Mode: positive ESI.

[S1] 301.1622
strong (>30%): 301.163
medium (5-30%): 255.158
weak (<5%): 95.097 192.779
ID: Tentative composition C13H26NaO6+. Confidence 0.61. tR 29.8 min.

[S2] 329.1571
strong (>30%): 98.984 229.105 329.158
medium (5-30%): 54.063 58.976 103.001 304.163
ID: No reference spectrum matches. Tentative formulas, best first: C14H26NaO7+ (score 0.11, explains 53%). tR 31.5 min.

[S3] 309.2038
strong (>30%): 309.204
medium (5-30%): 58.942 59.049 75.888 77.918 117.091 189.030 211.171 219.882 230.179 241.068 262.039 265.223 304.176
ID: Tentative composition C16H30NaO4+. Another ion of the same compound would help confirm this. tR 31.9 min.

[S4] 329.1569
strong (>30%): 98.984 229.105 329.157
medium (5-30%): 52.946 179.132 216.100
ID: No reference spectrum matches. Tentative formulas, best first: C14H26NaO7+ (score 0.14, explains 60%). tR 32.2 min.

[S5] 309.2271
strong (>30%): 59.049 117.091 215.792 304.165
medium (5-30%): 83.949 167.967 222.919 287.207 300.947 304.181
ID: Tentative composition C15H33O6+. tR 32.6 min.

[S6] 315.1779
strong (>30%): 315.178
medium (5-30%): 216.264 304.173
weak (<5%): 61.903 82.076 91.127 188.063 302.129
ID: Tentative composition C14H28NaO6+. tR 32.8 min.

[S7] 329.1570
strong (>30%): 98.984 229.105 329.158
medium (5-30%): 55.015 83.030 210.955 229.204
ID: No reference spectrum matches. Tentative formulas, best first: C14H26NaO7+ (score 0.11, explains 50%). tR 33.3 min.

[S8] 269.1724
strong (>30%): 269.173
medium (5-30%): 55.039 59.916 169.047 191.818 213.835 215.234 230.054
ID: A weak lead: MG 10:0, C13H26O4, [M+Na]+. tR 33.4 min.

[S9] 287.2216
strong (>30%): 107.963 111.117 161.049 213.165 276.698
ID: C16H31O4+; most likely C16H30O4 as [M+H]+. No structure assigned. tR 33.5 min.

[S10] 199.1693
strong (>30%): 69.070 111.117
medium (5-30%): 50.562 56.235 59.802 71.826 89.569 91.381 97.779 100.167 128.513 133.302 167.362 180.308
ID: The ion is C12H23O2+. tR 33.6 min.

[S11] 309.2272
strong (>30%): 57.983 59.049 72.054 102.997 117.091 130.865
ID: [M+H]+ of C15H32O6, probably PPG (5), CC(O)COC(C)COC(C)COC(C)COC(C)CO. Confidence 0.77. tR 33.7 min.
Ranked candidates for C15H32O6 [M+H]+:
0.77 PPG (5), CC(O)COC(C)COC(C)COC(C)COC(C)CO
0.23 other

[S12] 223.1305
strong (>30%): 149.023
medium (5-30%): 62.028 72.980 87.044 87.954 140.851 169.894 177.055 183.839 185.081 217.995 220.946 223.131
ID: The ion is C11H20NaO3+. Another ion of the same compound would help confirm this. Some main peaks are unassigned, so the spectrum may be mixed. tR 34.1 min.

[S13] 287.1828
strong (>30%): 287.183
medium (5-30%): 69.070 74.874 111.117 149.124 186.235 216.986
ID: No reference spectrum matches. No confident formula. Small ions: 111.117 C8H15+, 69.070 C5H9+. tR 34.3 min.

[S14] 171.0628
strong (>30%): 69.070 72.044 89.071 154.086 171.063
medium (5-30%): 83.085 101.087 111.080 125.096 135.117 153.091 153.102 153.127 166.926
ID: Tentative composition C6H12NaO4+. This spectrum alone may not be enough to confirm it. tR 34.3 min.

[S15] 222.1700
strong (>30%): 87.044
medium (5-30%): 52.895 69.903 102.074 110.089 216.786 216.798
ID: Tentative composition C10H24NO4+. Confidence 0.74. tR 34.5 min.

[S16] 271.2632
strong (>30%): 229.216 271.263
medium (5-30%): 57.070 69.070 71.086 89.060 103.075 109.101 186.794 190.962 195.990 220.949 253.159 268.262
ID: C17H35O2+; most likely C17H34O2 as [M+H]+. No structure assigned. Confidence 0.90. tR 35.4 min.
Ranked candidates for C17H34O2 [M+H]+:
0.20 Isopropyl myristate, CCCCCCCCCCCCCC(=O)OC(C)C
0.06 Propyl tetradecanoate, CCCCCCCCCCCCCC(=O)OCCC
0.74 other

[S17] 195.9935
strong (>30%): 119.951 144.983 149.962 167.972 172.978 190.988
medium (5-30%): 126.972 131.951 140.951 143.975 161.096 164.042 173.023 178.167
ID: Likely inorganic or metal-containing ion. Confidence 0.80. tR 35.5 min.

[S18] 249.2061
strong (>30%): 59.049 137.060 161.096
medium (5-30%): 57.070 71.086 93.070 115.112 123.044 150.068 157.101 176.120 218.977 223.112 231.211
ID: Fragment formulas: 115.112 C7H15O+, 93.070 C7H9+, 71.086 C5H11+, 59.049 C3H7O+, 57.070 C4H9+. C13H29O4+; most likely C13H28O4 as [M+H]+. No structure assigned. tR 35.8 min.

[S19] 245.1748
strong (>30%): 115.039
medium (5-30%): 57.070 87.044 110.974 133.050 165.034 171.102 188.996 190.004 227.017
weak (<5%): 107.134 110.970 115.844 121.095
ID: Assigned ions: 115.039 C5H7O3+, 87.044 C4H7O2+. C13H25O4+; most likely C13H24O4 as [M+H]+. No structure assigned. Confidence 0.78. tR 37.9 min.

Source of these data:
Mass spectrometer: Q Exactive HF
Sample metadata: run type: blank; method: positive mode LC-MS/MS, Q Exactive HF
Data set: DOM Interlab-LCMS 2021 - Lab24
Tags: InterLab Study, DOM
MassIVE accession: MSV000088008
